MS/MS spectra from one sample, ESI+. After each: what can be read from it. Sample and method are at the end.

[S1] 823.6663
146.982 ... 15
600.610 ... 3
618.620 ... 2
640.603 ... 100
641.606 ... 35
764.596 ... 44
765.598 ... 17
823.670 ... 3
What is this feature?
Losses from the precursor: C3H9N to 764.596. Peaks explained: 764.596 C43H84NNaO6P+, 146.982 C2H5NaO4P+. Likely formula C46H93N2O6P ([M+Na]+, ion C46H93N2NaO6P+). Elutes at 1424 s.

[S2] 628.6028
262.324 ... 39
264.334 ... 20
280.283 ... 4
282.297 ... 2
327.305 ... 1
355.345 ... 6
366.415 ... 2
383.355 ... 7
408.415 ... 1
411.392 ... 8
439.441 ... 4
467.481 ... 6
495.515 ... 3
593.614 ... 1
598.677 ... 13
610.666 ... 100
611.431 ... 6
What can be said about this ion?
Ion formula C42H78NO2+; adduct and structure open. A better scan would help confirm this. Much of the strong signal is not assigned to this ion. Elutes at 1421 s.

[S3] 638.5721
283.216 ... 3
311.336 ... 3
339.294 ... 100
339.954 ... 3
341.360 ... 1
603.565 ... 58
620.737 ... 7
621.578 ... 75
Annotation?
Best ion formula, uncertain: C39H76NO5+. Much of the strong signal is not assigned to this ion. Elutes at 1403 s.

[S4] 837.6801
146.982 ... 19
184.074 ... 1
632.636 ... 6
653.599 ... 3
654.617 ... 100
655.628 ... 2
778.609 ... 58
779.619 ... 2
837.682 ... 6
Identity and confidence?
Losses from the precursor: C3H9N to 778.609. Fragment formulas: 778.609 C44H86NNaO6P+, 632.636 C42H82NO2+, 146.982 C2H5NaO4P+. Likely the lipid SM 42:1;O2 (C47H95N2O6P, [M+Na]+). Elutes at 1416 s.

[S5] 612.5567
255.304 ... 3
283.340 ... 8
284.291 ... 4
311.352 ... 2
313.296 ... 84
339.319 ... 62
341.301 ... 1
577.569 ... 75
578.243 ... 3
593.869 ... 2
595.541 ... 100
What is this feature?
Best ion formula, uncertain: C37H74NO5+. A better scan would help confirm this. Much of the strong signal is not assigned to this ion. Elutes at 1399 s.

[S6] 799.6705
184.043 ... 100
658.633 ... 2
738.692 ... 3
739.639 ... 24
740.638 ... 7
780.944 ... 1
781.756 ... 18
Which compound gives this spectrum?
A weak lead: SM 41:2;O2, C46H91N2O6P, [M+H]+. A better scan would help confirm this. Elutes at 1385 s.

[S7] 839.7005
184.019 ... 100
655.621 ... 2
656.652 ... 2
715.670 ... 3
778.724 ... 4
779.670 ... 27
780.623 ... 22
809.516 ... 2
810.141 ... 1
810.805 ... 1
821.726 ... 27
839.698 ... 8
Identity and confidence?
Likely the lipid SM 44:3;O2 (C49H95N2O6P, [M+H]+). A better scan would help confirm this. Elutes at 1399 s.

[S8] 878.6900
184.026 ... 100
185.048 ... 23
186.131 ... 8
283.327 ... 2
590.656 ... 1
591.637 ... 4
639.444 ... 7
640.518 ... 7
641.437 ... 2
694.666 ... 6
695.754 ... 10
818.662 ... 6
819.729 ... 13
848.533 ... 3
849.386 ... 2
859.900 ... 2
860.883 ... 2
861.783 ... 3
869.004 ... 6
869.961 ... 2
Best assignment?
Best ion formula, uncertain: C52H95NO7P+. The selected precursor is its M+2 isotope peak. Elutes at 1388 s.

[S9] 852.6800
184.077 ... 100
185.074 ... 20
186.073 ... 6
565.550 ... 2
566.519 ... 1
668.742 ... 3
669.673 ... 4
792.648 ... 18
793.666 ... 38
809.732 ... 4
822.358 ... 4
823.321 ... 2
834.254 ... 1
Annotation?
Ion formula C50H95NO7P+; adduct and structure open. A better scan would help confirm this. Elutes at 1376 s.

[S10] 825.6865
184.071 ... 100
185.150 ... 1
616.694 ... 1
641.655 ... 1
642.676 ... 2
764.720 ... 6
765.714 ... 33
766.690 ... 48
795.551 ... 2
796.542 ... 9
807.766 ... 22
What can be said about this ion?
Ion formula C48H94N2O6P+; adduct and structure open. A better scan would help confirm this. Elutes at 1372 s.

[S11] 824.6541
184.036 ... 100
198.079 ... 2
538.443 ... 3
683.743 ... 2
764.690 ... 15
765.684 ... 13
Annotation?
Best ion formula, uncertain: C48H91NO7P+. A better scan would help confirm this. Elutes at 1382 s.

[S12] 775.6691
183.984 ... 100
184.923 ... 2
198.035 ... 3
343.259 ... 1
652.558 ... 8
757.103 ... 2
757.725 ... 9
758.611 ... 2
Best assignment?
Best ion formula, uncertain: C44H92N2O6P+. Much of the strong signal is not assigned to this ion. Elutes at 1388 s.

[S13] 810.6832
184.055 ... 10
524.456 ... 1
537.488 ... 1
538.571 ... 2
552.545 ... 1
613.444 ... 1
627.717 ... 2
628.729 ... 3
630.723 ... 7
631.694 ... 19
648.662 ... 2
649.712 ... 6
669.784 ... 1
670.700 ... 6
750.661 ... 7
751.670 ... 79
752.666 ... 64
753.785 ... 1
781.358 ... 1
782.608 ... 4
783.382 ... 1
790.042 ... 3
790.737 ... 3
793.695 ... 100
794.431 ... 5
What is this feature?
Best ion formula, uncertain: C48H92NO8+. A better scan would help confirm this. Much of the strong signal is not assigned to this ion. Elutes at 1411 s.

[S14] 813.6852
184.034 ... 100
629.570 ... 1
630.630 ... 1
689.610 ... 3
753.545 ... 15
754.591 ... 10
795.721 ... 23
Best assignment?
Best ion formula, uncertain: C47H94N2O6P+. A better scan would help confirm this. Much of the strong signal is not assigned to this ion. Elutes at 1384 s.

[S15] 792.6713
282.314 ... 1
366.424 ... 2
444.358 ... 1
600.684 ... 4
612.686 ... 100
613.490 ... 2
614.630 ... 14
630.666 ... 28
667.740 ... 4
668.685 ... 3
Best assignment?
Ion formula C48H90NO7+; adduct and structure open. A better scan would help confirm this. Much of the strong signal is not assigned to this ion. Elutes at 1408 s.

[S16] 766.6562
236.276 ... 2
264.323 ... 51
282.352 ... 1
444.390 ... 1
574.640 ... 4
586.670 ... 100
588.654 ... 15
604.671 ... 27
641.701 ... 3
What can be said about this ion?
Ion formula C46H88NO7+; adduct and structure open. A better scan would help confirm this. Much of the strong signal is not assigned to this ion. Elutes at 1413 s.

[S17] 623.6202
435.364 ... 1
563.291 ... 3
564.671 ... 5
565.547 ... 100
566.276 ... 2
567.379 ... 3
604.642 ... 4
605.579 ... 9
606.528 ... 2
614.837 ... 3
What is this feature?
Reads as inorganic or metal-containing ion. A better scan would help confirm this. Elutes at 1371 s.

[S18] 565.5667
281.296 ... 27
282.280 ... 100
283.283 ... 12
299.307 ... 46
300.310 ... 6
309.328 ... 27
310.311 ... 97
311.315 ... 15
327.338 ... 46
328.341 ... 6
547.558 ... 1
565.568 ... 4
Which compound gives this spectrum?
Assigned ions: 310.311 C20H40NO+, 282.280 C18H36NO+. Likely N-[2-(hexadecanoylamino)ethyl]octadecanamide, CCCCCCCCCCCCCCCCCC(=O)NCCNC(=O)CCCCCCCCCCCCCCC or a close isomer (C36H72N2O2, [M+H]+). Elutes at 1369 s.
Ranked candidates for C36H72N2O2 [M+H]+: N-[2-(hexadecanoylamino)ethyl]octadecanamide, CCCCCCCCCCCCCCCCCC(=O)NCCNC(=O)CCCCCCCCCCCCCCC: 0.73 | other: 0.27

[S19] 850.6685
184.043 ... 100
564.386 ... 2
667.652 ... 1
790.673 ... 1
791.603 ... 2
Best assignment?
Best ion formula, uncertain: C50H93NO7P+. A better scan would help confirm this. Elutes at 1374 s.

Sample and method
Mass spectrometer: LTQ Velos ETD
This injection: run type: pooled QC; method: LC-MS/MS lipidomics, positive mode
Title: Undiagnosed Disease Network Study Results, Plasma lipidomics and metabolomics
